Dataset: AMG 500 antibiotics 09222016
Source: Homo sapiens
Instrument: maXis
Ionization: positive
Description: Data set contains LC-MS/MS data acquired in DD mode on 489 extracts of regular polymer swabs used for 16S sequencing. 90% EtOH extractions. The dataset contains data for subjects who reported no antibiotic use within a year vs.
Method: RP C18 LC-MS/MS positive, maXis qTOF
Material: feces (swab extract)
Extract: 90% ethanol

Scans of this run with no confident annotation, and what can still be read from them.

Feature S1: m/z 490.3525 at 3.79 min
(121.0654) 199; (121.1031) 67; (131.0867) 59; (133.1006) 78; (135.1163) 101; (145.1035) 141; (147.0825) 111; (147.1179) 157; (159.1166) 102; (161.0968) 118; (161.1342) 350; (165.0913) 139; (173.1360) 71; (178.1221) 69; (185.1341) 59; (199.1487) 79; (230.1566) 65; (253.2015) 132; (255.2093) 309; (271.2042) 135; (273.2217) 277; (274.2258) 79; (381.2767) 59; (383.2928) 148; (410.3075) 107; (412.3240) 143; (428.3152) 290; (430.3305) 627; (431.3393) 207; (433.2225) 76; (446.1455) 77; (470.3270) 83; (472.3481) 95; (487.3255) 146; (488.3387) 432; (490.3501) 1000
Small ions: 147.1179 C11H15+, 131.0867 C10H11+. No confident formula. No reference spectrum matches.

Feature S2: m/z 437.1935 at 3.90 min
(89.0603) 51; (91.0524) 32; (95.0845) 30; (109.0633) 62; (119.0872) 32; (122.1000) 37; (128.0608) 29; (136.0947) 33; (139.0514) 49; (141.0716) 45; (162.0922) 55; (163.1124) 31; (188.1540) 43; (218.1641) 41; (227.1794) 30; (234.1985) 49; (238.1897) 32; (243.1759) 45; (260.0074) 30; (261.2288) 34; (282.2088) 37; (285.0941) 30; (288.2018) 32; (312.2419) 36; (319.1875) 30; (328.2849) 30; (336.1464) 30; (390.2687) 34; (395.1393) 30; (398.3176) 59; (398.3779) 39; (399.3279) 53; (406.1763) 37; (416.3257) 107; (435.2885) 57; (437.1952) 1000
Tentative composition C24H30NaO6+.

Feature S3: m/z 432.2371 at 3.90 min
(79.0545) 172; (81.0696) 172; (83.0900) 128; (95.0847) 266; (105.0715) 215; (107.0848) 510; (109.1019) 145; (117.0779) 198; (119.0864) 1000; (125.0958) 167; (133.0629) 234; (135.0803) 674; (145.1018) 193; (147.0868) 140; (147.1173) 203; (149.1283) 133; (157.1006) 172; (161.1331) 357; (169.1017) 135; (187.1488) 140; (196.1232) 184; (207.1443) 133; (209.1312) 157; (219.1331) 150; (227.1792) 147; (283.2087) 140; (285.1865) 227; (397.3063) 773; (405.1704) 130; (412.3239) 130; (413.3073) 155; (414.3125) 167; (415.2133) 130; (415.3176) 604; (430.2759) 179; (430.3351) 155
Precursor loses NH3 to 415.2133. Small ions: 169.1017 C13H13+, 161.1331 C12H17+, 147.1173 C11H15+, 145.1018 C11H13+, 119.0864 C9H11+, 109.1019 C8H13+, 81.0696 C6H9+, 79.0545 C6H7+. No confident formula. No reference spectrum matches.

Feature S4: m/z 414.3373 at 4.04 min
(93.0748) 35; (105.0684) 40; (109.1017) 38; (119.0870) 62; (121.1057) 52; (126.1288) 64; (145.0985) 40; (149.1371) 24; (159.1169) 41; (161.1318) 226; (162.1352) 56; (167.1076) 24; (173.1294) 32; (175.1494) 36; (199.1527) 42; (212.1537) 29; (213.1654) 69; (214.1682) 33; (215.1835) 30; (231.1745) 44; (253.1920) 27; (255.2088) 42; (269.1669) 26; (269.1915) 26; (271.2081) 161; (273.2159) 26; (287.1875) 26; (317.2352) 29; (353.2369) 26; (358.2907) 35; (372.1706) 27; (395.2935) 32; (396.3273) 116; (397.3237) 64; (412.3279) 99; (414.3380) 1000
The ion is C27H44NO2+.

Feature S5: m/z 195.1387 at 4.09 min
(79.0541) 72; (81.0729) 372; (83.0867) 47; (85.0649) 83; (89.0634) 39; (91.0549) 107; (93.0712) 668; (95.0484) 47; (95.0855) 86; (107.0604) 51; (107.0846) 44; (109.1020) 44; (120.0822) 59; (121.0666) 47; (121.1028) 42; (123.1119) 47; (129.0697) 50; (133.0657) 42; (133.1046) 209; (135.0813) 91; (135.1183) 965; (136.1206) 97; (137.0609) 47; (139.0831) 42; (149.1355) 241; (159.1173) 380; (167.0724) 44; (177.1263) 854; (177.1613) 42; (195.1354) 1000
Precursor loses 2 H2O to 159.1173, C2H4O2 to 135.1183. Small ions: 135.1183 C10H15+, 135.0813 C9H11O+, 120.0822 C8H10N+, 95.0855 C7H11+, 91.0549 C7H7+, 79.0541 C6H7+. No confident formula. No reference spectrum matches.

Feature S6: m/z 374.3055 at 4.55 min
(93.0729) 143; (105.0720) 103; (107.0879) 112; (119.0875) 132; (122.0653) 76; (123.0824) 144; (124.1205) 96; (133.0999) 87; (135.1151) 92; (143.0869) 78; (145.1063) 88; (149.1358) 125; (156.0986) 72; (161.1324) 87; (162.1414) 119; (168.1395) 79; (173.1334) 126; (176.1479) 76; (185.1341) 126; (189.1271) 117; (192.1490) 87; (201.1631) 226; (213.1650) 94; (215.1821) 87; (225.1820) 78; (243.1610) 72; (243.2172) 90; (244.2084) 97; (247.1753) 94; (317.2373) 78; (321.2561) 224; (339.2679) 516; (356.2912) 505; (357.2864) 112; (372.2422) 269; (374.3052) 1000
The ion is C24H40NO2+.

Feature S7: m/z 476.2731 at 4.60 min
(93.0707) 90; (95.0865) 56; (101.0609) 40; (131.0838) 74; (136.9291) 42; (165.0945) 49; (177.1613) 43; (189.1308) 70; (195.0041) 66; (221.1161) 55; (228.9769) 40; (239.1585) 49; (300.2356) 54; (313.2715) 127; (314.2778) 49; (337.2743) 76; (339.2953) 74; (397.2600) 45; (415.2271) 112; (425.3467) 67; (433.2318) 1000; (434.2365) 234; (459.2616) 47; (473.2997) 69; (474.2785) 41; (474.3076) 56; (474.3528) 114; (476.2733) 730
Small ions: 95.0865 C7H11+, 93.0707 C7H9+. No confident formula. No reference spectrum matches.

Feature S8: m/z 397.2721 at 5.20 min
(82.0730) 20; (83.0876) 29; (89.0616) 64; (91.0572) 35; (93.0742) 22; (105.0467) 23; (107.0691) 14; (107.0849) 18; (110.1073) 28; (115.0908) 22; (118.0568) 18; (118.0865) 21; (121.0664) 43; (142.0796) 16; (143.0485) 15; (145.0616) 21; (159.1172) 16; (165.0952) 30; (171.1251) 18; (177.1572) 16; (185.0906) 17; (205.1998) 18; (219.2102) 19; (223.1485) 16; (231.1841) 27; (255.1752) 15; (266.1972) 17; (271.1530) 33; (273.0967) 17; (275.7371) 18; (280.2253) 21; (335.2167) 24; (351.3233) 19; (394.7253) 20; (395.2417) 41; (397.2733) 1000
The ion is C24H38NaO3+. This ion alone may not settle the call.

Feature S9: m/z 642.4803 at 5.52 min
(89.0611) 47 <C4H9O2+>; (133.0862) 46 <C6H13O3+>; (255.2329) 1000 <C16H31O2+>; (256.2361) 169; (625.4523) 81 <C32H65O11+ (NH3 lost)>; (642.4803) 99 <C32H68NO11+ precursor>
Likely CCCCCCCCCCCCCC(=O)OCCOCCOCCOCCOCCOCCOCCOCCOCCO or a close isomer (C32H64O11, [M+NH4]+). Likely class: Fatty Acyls.
Candidates for C32H64O11 [M+NH4]+, with the chance of each: CCCCCCCCCCCCCC(=O)OCCOCCOCCOCCOCCOCCOCCOCCOCCO: 73% | other: 27%

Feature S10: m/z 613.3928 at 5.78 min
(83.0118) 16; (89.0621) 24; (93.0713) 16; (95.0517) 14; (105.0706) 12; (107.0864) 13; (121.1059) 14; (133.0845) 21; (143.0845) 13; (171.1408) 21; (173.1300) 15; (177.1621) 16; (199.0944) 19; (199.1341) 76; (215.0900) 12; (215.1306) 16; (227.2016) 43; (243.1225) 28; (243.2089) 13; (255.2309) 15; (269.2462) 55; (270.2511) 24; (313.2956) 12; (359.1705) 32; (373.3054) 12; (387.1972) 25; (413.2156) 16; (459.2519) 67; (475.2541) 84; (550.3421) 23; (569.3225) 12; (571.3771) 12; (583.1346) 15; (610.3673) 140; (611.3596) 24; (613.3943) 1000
Small ions: 107.0864 C8H11+, 105.0706 C8H9+. No confident formula. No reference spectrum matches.

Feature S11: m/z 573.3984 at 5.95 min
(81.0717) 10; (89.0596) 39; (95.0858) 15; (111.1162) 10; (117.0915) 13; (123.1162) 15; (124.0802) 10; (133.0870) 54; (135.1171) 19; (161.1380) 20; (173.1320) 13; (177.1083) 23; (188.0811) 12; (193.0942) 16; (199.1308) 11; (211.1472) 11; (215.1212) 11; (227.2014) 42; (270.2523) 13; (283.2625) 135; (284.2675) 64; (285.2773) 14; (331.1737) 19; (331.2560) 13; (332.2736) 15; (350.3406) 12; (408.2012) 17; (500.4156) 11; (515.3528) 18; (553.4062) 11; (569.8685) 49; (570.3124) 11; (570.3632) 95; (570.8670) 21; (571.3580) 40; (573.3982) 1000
Small ions: 135.1171 C10H15+, 133.0870 C6H13O3+, 95.0858 C7H11+, 89.0596 C4H9O2+. Often a marker: 133.0870 (polyethylene glycol unit), 89.0596 (polyethylene glycol unit); isomers are possible. No confident formula. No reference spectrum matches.

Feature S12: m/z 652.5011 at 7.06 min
(143.1060) 62; (171.1384) 916 <C10H19O2+>; (172.1406) 76; (227.2014) 1000 <C14H27O2+>; (228.2049) 86; (255.2308) 102; (311.2954) 516 <C20H39O2+>; (312.3001) 67; (652.4987) 302 <C34H70NO10+ precursor>
[M+NH4]+ of C34H66O10; a weak lead is CCCCCCCCCCCC(=O)OCCOCCOCCOCCOCCOCCOCCOC(=O)CCCCCCC or something close to it.
Candidates for C34H66O10 [M+NH4]+, with the chance of each: CCCCCCCCCCCC(=O)OCCOCCOCCOCCOCCOCCOCCOC(=O)CCCCCCC: 65% | other: 35%

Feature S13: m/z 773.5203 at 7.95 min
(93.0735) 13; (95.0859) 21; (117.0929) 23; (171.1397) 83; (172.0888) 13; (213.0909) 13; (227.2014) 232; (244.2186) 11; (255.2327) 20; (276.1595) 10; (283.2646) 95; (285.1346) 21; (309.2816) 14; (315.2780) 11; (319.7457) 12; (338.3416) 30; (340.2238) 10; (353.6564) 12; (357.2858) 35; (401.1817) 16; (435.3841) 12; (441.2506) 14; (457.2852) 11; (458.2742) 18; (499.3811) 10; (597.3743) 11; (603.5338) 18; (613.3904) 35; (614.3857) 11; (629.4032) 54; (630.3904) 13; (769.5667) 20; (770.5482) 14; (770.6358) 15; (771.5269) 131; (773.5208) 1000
Small ions: 171.1397 C10H19O2+, 95.0859 C7H11+. No confident formula. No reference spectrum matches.

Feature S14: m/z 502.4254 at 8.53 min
(83.0869) 16 <C6H11+>; (95.0843) 29; (100.0774) 23; (107.0878) 14; (116.0707) 46 <C5H10NO2+>; (117.0707) 25 <C9H9+>; (119.0875) 23; (123.1151) 18; (133.1004) 15; (137.0545) 15; (142.0717) 14; (147.1158) 17; (157.1027) 16 <C12H13+>; (175.1471) 26; (177.1000) 16; (187.1499) 15 <C14H19+>; (227.2043) 13; (242.2559) 15; (289.2891) 15 <C21H37+>; (309.2825) 14; (400.3997) 17; (401.3798) 14 <C28H49O+>; (424.3939) 25; (439.3975) 17 <C31H51O+ (CH5NO2 lost)>; (442.4062) 325 <C30H52NO+ (C2H4O2 lost)>; (443.4105) 56; (444.4091) 27; (454.4049) 131 <C31H52NO+ (CH4O2 lost)>; (455.4110) 36; (484.4226) 37; (500.4063) 62; (502.4249) 1000 <C32H56NO3+ precursor>
Tentative composition C32H56NO3+.

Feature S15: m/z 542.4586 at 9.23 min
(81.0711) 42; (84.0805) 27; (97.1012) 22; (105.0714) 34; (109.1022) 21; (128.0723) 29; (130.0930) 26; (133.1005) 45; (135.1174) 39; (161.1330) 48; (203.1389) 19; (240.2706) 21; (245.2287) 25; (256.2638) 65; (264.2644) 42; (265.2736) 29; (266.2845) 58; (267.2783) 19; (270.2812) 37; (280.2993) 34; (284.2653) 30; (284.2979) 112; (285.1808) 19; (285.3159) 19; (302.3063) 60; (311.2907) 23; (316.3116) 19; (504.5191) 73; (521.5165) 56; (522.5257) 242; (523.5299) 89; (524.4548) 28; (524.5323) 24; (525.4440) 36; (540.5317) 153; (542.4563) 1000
Small ions: 161.1330 C12H17+, 135.1174 C10H15+, 109.1022 C8H13+, 97.1012 C7H13+, 84.0805 C5H10N+, 81.0711 C6H9+. No confident formula. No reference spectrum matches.

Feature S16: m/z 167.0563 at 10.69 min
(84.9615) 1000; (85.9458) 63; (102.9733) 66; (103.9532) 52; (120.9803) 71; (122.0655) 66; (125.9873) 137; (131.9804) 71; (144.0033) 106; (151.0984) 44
Tentative composition C6H7N4O2+. Some main peaks are unassigned, so the spectrum may be mixed.

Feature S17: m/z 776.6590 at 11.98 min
(255.2324) 54 <C16H31O2+>; (283.2639) 1000 <C18H35O2+>; (284.2668) 149; (311.2963) 44 <C20H39O2+>; (776.6677) 187 <C44H90NO9+ precursor>
Tentative composition C44H90NO9+.
Candidates for C44H86O9 [M+NH4]+, with the chance of each: CCCCCCCCCCCCCCCC(=O)OCCOCCOCCOCCOCCOCCOC(=O)CCCCCCCCCCCCCCC: 30% | other: 70%
